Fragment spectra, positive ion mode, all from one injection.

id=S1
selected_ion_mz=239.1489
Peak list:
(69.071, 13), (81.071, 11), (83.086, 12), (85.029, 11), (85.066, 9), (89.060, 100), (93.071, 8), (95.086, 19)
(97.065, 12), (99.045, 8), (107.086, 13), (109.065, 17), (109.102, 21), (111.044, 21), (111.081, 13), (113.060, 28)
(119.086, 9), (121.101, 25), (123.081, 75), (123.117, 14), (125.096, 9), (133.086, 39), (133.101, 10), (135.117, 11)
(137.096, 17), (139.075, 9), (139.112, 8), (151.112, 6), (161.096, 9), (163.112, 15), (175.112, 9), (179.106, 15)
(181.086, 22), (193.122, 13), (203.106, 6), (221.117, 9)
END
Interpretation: [M+H]+ of C10H22O6; best candidate, uncertain: pentaethylene glycol, OCCOCCOCCOCCOCCO. RT 12.0 min.
Fragment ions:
m/z 69.071 C5H9+
m/z 81.071 C6H9+
m/z 83.086 C6H11+
m/z 85.029 C4H5O2+
m/z 85.066 C5H9O+
m/z 89.060 C4H9O2+
m/z 93.071 C7H9+
m/z 95.086 C7H11+
m/z 97.065 C6H9O+
m/z 99.045 C5H7O2+
m/z 107.086 C8H11+
m/z 109.065 C7H9O+
m/z 109.102 C8H13+
m/z 111.044 C6H7O2+
m/z 111.081 C7H11O+
m/z 113.060 C6H9O2+
m/z 119.086 C9H11+
m/z 133.086 C6H13O3+
m/z 139.075 C8H11O2+
m/z 139.112 C9H15O+
Ranked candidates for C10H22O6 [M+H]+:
pentaethylene glycol, OCCOCCOCCOCCOCCO 0.57
something else 0.43

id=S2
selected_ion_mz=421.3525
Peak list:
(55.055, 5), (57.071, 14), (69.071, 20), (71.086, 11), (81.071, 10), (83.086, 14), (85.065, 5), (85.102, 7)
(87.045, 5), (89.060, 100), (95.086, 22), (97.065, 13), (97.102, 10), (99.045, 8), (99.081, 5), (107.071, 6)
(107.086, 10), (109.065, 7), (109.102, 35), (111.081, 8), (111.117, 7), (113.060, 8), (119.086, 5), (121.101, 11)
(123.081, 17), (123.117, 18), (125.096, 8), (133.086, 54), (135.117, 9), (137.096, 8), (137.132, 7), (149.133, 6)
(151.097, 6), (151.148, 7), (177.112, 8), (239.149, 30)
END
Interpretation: Likely formula C23H48O6 ([M+H]+, ion C23H49O6+). RT 12.0 min.
Fragment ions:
m/z 55.055 C4H7+
m/z 57.071 C4H9+
m/z 69.071 C5H9+
m/z 71.086 C5H11+
m/z 81.071 C6H9+
m/z 83.086 C6H11+
m/z 85.065 C5H9O+
m/z 85.102 C6H13+
m/z 87.045 C4H7O2+
m/z 95.086 C7H11+
m/z 97.065 C6H9O+
m/z 97.102 C7H13+
m/z 99.045 C5H7O2+
m/z 99.081 C6H11O+
m/z 107.071 C4H11O3+
m/z 107.086 C8H11+
m/z 109.065 C7H9O+
m/z 109.102 C8H13+
m/z 111.081 C7H11O+
m/z 111.117 C8H15+
m/z 113.060 C6H9O2+
m/z 119.086 C9H11+
m/z 137.132 C10H17+
m/z 149.133 C11H17+
m/z 151.097 C6H15O4+
m/z 151.148 C11H19+
m/z 239.149 C10H23O6+
Ranked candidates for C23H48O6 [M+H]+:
2-[2-[2-[2-(2-tridecoxyethoxy)ethoxy]ethoxy]ethoxy]ethanol, CCCCCCCCCCCCCOCCOCCOCCOCCOCCO 0.30
CCCCCCC(C)CCCCCOCCOCCOCCOCCOCCO (in silico) 0.03
something else 0.67

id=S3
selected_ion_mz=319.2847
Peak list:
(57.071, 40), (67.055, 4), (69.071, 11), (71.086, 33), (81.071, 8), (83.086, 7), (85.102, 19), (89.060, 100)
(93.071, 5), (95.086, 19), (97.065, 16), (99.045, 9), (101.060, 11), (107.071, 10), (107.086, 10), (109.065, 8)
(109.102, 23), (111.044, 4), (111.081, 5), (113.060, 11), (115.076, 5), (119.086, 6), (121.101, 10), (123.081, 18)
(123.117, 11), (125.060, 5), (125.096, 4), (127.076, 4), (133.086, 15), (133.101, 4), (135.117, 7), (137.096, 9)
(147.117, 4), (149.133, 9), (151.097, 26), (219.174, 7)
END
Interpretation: [M+H]+ of C18H38O4; a weak lead is Triethylene Glycol Monododecyl Ether, CCCCCCCCCCCCOCCOCCOCCO or something close to it. RT 12.0 min.
Fragment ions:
m/z 57.071 C4H9+
m/z 67.055 C5H7+
m/z 69.071 C5H9+
m/z 71.086 C5H11+
m/z 81.071 C6H9+
m/z 83.086 C6H11+
m/z 85.102 C6H13+
m/z 93.071 C7H9+
m/z 95.086 C7H11+
m/z 97.065 C6H9O+
m/z 99.045 C5H7O2+
m/z 101.060 C5H9O2+
m/z 107.071 C4H11O3+
m/z 107.086 C8H11+
m/z 109.065 C7H9O+
m/z 109.102 C8H13+
m/z 111.081 C7H11O+
m/z 113.060 C6H9O2+
m/z 115.076 C6H11O2+
m/z 119.086 C9H11+
m/z 127.076 C7H11O2+
m/z 133.101 C10H13+
m/z 147.117 C11H15+
m/z 149.133 C11H17+
m/z 151.097 C6H15O4+
Ranked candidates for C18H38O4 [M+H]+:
Triethylene Glycol Monododecyl Ether, CCCCCCCCCCCCOCCOCCOCCO 0.61
something else 0.39

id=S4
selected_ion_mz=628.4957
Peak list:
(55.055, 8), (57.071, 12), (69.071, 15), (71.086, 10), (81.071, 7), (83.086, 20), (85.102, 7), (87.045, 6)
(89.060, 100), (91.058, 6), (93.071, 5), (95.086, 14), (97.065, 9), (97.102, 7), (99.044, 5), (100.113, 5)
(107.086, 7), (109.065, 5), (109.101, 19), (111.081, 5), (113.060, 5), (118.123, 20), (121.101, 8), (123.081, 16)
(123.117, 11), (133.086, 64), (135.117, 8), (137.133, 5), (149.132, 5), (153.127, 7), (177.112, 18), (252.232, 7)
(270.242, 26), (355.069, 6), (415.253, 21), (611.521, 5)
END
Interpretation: Best ion formula, uncertain: C32H70NO10+. A better scan would help confirm this. RT 12.1 min.
Fragment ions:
m/z 55.055 C4H7+
m/z 57.071 C4H9+
m/z 69.071 C5H9+
m/z 71.086 C5H11+
m/z 81.071 C6H9+
m/z 83.086 C6H11+
m/z 85.102 C6H13+
m/z 87.045 C4H7O2+
m/z 89.060 C4H9O2+
m/z 93.071 C7H9+
m/z 95.086 C7H11+
m/z 97.065 C6H9O+
m/z 97.102 C7H13+
m/z 99.044 C5H7O2+
m/z 107.086 C8H11+
m/z 109.065 C7H9O+
m/z 109.101 C8H13+
m/z 111.081 C7H11O+
m/z 113.060 C6H9O2+
m/z 133.086 C6H13O3+
m/z 137.133 C10H17+
m/z 149.132 C11H17+
m/z 153.127 C10H17O+
m/z 177.112 C8H17O4+
m/z 252.232 C16H30NO+
m/z 270.242 C16H32NO2+
m/z 415.253 C18H39O10+

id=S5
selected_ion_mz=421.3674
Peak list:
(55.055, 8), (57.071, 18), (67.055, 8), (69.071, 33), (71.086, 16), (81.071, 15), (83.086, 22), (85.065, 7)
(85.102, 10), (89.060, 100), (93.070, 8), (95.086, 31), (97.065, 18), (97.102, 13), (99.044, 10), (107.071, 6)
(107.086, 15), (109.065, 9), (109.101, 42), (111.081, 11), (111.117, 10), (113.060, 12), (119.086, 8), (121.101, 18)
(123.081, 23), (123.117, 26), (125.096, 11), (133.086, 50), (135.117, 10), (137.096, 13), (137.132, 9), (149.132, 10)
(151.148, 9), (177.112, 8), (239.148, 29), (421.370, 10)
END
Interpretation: Likely formula C27H48O3 ([M+H]+, ion C27H49O3+). RT 12.1 min.
Fragment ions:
m/z 55.055 C4H7+
m/z 57.071 C4H9+
m/z 67.055 C5H7+
m/z 69.071 C5H9+
m/z 71.086 C5H11+
m/z 81.071 C6H9+
m/z 83.086 C6H11+
m/z 85.065 C5H9O+
m/z 85.102 C6H13+
m/z 93.070 C7H9+
m/z 95.086 C7H11+
m/z 97.065 C6H9O+
m/z 97.102 C7H13+
m/z 99.044 C5H7O2+
m/z 107.071 C4H11O3+
m/z 107.086 C8H11+
m/z 109.065 C7H9O+
m/z 109.101 C8H13+
m/z 111.081 C7H11O+
m/z 111.117 C8H15+
m/z 113.060 C6H9O2+
m/z 119.086 C9H11+
m/z 137.132 C10H17+
m/z 149.132 C11H17+
m/z 151.148 C11H19+
m/z 421.370 C27H49O3+ precursor

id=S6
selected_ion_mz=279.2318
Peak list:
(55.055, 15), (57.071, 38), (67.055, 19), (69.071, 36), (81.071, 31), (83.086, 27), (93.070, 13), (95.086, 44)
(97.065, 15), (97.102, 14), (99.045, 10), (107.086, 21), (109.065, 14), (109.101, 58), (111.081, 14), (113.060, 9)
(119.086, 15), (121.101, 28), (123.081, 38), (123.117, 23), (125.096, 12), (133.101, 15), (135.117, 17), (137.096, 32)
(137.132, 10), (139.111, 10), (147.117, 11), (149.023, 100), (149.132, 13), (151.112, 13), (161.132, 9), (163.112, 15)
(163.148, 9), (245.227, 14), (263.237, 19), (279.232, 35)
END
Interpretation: The ion is C18H31O2+. RT 12.1 min.
Fragment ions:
m/z 55.055 C4H7+
m/z 57.071 C4H9+
m/z 67.055 C5H7+
m/z 69.071 C5H9+
m/z 81.071 C6H9+
m/z 83.086 C6H11+
m/z 93.070 C7H9+
m/z 95.086 C7H11+
m/z 97.065 C6H9O+
m/z 97.102 C7H13+
m/z 99.045 C5H7O2+
m/z 107.086 C8H11+
m/z 109.065 C7H9O+
m/z 109.101 C8H13+
m/z 111.081 C7H11O+
m/z 113.060 C6H9O2+
m/z 119.086 C9H11+
m/z 133.101 C10H13+
m/z 137.132 C10H17+
m/z 139.111 C9H15O+
m/z 147.117 C11H15+
m/z 149.132 C11H17+
m/z 151.112 C10H15O+
m/z 161.132 C12H17+
m/z 163.112 C11H15O+
m/z 163.148 C12H19+
m/z 279.232 C18H31O2+ precursor

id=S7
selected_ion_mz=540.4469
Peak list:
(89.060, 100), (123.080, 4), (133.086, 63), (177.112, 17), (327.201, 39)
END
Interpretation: [M+NH4]+ of C28H58O8; a weak lead is CCCCCCCCCCCCCCOCCOCCOCCOCCOCCOCCOCCO or something close to it. A better scan would help confirm this. RT 12.1 min.
Fragment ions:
m/z 327.201 C14H31O8+
Ranked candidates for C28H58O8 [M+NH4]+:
CCCCCCCCCCCCCCOCCOCCOCCOCCOCCOCCOCCO 0.55
something else 0.45

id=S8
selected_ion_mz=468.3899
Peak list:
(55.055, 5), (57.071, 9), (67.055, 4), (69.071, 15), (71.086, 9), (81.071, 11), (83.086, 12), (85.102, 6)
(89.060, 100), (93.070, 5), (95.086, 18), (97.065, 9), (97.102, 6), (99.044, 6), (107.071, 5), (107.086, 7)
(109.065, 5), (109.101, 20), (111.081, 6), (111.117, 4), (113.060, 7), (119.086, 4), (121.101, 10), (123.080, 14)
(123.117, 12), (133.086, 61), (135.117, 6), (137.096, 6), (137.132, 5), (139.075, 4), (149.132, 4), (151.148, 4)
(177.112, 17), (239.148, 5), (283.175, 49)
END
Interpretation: Likely formula C24H50O7 ([M+NH4]+, ion C24H54NO7+). A better scan would help confirm this. RT 12.1 min.
Fragment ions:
m/z 55.055 C4H7+
m/z 57.071 C4H9+
m/z 67.055 C5H7+
m/z 69.071 C5H9+
m/z 71.086 C5H11+
m/z 81.071 C6H9+
m/z 83.086 C6H11+
m/z 85.102 C6H13+
m/z 93.070 C7H9+
m/z 95.086 C7H11+
m/z 97.065 C6H9O+
m/z 97.102 C7H13+
m/z 99.044 C5H7O2+
m/z 107.071 C4H11O3+
m/z 107.086 C8H11+
m/z 109.065 C7H9O+
m/z 109.101 C8H13+
m/z 111.081 C7H11O+
m/z 111.117 C8H15+
m/z 113.060 C6H9O2+
m/z 119.086 C9H11+
m/z 137.132 C10H17+
m/z 139.075 C8H11O2+
m/z 149.132 C11H17+
m/z 151.148 C11H19+
m/z 239.148 C10H23O6+
m/z 283.175 C12H27O7+
Ranked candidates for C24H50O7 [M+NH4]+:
Hexaethylene glycol monododecyl ether, CCCCCCCCCCCCOCCOCCOCCOCCOCCOCCO 0.33
something else 0.67

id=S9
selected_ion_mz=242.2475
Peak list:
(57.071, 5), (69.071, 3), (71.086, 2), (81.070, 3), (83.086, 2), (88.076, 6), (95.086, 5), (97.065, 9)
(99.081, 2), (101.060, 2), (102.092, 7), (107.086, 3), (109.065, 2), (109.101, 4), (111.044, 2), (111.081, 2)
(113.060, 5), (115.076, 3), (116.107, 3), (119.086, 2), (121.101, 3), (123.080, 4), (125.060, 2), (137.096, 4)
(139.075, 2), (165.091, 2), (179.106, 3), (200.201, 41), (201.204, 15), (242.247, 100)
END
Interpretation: Losses from the precursor: C3H6 to 200.201. Fragments with one fitting formula: 88.076 C4H10NO+, 83.086 C6H11+, 71.086 C5H11+, 69.071 C5H9+, 57.071 C4H9+. Formula: undetermined. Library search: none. RT 12.1 min.

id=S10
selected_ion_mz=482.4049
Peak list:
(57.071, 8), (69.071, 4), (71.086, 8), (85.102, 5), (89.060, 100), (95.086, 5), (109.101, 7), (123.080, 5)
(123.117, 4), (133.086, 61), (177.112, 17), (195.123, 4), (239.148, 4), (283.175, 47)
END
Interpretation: Likely formula C25H52O7 ([M+NH4]+, ion C25H56NO7+). RT 12.1 min.
Fragment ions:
m/z 57.071 C4H9+
m/z 69.071 C5H9+
m/z 71.086 C5H11+
m/z 85.102 C6H13+
m/z 95.086 C7H11+
m/z 109.101 C8H13+
m/z 195.123 C8H19O5+
m/z 239.148 C10H23O6+
m/z 283.175 C12H27O7+
Ranked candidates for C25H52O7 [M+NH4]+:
CCCCCCCCCCCCCOCCOCCOCCOCCOCCOCCO 0.13
CCCCCCCCCCCC(C)OCCOCCOCCOCCOCCOCCO (in silico) 0.07
something else 0.80

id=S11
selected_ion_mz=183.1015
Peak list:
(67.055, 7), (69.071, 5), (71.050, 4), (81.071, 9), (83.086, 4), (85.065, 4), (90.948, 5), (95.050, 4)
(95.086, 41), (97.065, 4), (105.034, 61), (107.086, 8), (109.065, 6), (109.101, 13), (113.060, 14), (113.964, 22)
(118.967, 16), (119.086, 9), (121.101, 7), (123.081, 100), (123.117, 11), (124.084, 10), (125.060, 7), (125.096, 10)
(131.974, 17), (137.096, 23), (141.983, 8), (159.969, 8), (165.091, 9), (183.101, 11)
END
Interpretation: Likely formula C10H14O3 ([M+H]+, ion C10H15O3+). RT 12.1 min.
Fragment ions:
m/z 67.055 C5H7+
m/z 69.071 C5H9+
m/z 71.050 C4H7O+
m/z 81.071 C6H9+
m/z 83.086 C6H11+
m/z 85.065 C5H9O+ (loss of C5H6O2)
m/z 95.050 C6H7O+ (loss of C4H8O2)
m/z 95.086 C7H11+ (loss of C3H4O3)
m/z 97.065 C6H9O+ (loss of C4H6O2)
m/z 105.034 C7H5O+ (loss of C3H10O2)
m/z 107.086 C8H11+ (loss of C2H4O3)
m/z 109.065 C7H9O+ (loss of C3H6O2)
m/z 109.101 C8H13+ (loss of C2H2O3)
m/z 113.060 C6H9O2+ (loss of C4H6O)
m/z 119.086 C9H11+ (loss of CH2O2 + H2O)
m/z 125.060 C7H9O2+ (loss of C3H6O)
m/z 165.091 C10H13O2+ (loss of H2O)
m/z 183.101 C10H15O3+ precursor

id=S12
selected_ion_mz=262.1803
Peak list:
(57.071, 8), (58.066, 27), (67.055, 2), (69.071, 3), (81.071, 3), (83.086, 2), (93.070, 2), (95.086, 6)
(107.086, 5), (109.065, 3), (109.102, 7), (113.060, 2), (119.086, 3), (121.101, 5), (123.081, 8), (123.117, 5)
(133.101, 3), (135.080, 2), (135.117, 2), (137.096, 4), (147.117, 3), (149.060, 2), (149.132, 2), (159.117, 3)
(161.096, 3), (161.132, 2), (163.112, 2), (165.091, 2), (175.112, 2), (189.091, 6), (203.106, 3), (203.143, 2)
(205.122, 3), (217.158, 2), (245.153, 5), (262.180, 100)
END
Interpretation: Best ion formula, uncertain: C16H24NO2+. RT 12.1 min.
Fragment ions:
m/z 57.071 C4H9+
m/z 58.066 C3H8N+
m/z 67.055 C5H7+
m/z 69.071 C5H9+
m/z 81.071 C6H9+
m/z 83.086 C6H11+
m/z 93.070 C7H9+
m/z 95.086 C7H11+
m/z 107.086 C8H11+
m/z 109.065 C7H9O+
m/z 109.102 C8H13+
m/z 113.060 C6H9O2+
m/z 119.086 C9H11+
m/z 133.101 C10H13+
m/z 135.080 C9H11O+
m/z 147.117 C11H15+
m/z 149.060 C9H9O2+
m/z 149.132 C11H17+
m/z 159.117 C12H15+
m/z 161.096 C11H13O+
m/z 161.132 C12H17+
m/z 163.112 C11H15O+ (loss of C5H9NO)
m/z 165.091 C10H13O2+ (loss of C6H11N)
m/z 175.112 C12H15O+ (loss of C4H9NO)
m/z 189.091 C12H13O2+ (loss of C4H11N)
m/z 203.106 C13H15O2+ (loss of C3H9N)
m/z 203.143 C14H19O+ (loss of C2H5NO)
m/z 205.122 C13H17O2+ (loss of C3H7N)
m/z 217.158 C15H21O+ (loss of CH3NO)
m/z 245.153 C16H21O2+ (loss of NH3)
m/z 262.180 C16H24NO2+ precursor

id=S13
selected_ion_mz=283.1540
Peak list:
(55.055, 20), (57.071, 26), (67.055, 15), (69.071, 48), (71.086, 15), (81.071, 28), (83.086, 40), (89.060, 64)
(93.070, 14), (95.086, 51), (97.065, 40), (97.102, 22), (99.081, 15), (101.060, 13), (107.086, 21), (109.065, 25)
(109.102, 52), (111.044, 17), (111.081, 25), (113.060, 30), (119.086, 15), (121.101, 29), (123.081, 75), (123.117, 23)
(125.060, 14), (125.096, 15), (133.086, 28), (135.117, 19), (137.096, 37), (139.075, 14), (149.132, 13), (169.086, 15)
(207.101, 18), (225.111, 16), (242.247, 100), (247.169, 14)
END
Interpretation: Likely formula C15H22O5 ([M+H]+, ion C15H23O5+). RT 12.1 min.
Fragment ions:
m/z 55.055 C4H7+
m/z 57.071 C4H9+
m/z 67.055 C5H7+
m/z 69.071 C5H9+
m/z 71.086 C5H11+
m/z 81.071 C6H9+
m/z 83.086 C6H11+
m/z 89.060 C4H9O2+
m/z 93.070 C7H9+
m/z 95.086 C7H11+
m/z 97.065 C6H9O+
m/z 97.102 C7H13+
m/z 99.081 C6H11O+
m/z 101.060 C5H9O2+
m/z 107.086 C8H11+
m/z 109.065 C7H9O+
m/z 109.102 C8H13+
m/z 111.044 C6H7O2+
m/z 111.081 C7H11O+
m/z 113.060 C6H9O2+
m/z 119.086 C9H11+
m/z 125.060 C7H9O2+
m/z 133.086 C6H13O3+
m/z 139.075 C8H11O2+
m/z 149.132 C11H17+
m/z 169.086 C9H13O3+
m/z 207.101 C12H15O3+ (loss of C3H8O2)
m/z 225.111 C12H17O4+ (loss of C3H6O)

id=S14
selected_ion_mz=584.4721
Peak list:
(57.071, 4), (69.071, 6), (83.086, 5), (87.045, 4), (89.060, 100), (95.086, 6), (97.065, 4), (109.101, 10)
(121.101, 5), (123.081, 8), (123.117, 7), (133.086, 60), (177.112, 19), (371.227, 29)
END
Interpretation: [M+NH4]+ of C30H62O9; a weak lead is CCCCCCCCCCCCCCOCCOCCOCCOCCOCCOCCOCCOCCO or something close to it. RT 12.2 min.
Fragment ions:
m/z 57.071 C4H9+
m/z 69.071 C5H9+
m/z 83.086 C6H11+
m/z 87.045 C4H7O2+
m/z 89.060 C4H9O2+
m/z 95.086 C7H11+
m/z 97.065 C6H9O+
m/z 109.101 C8H13+
m/z 133.086 C6H13O3+
m/z 177.112 C8H17O4+
m/z 371.227 C16H35O9+
Ranked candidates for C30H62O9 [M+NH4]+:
CCCCCCCCCCCCCCOCCOCCOCCOCCOCCOCCOCCOCCO 0.56
something else 0.44

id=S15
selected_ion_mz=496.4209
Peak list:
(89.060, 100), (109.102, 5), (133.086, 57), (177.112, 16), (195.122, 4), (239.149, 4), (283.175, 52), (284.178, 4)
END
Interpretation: Best ion formula, uncertain: C26H58NO7+. RT 12.2 min.
Fragment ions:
m/z 109.102 C8H13+
m/z 195.122 C8H19O5+
m/z 239.149 C10H23O6+
m/z 283.175 C12H27O7+
Ranked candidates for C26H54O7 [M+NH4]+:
3,6,9,12,15,18-Hexaoxadotriacontan-1-ol, CCCCCCCCCCCCCCOCCOCCOCCOCCOCCOCCO 0.41
something else 0.59

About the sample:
Source given for the study: environmental samples
Study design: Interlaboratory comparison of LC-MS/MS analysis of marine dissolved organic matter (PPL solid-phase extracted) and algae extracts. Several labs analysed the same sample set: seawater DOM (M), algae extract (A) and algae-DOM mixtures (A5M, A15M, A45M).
Extract: PPL solid-phase extraction
Method: laboratory 12
Title: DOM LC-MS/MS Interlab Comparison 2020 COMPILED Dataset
